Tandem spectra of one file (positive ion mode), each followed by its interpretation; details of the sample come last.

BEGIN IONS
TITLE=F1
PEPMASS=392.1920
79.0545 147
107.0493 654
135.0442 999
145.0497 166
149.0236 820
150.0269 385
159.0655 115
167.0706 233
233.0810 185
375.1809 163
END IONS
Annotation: Fragments with one fitting formula: 167.0706 C9H11O3+, 159.0655 C7H11O4+, 145.0497 C6H9O4+, 107.0493 C7H7O+, 79.0545 C6H7+. No formula scored well. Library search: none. It comes off at 8.4 min.

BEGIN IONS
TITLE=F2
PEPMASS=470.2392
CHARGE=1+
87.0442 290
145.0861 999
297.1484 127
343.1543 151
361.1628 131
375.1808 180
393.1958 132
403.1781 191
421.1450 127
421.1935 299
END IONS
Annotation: Ion formula C23H36NO9+; adduct and structure open. This scan alone may not settle the call. It comes off at 8.4 min.

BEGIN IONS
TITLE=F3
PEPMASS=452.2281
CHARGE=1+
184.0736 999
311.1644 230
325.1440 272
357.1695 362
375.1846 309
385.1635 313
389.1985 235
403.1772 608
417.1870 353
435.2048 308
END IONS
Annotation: No formula scored well. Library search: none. It comes off at 8.3 min.

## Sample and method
Source given for the study: Ocean Environmental Samples
Instrument: Q Exactive
This injection: method: Q Exactive
Data set: 220420 EcoHABMBARI0421 EnvMetabOrbi
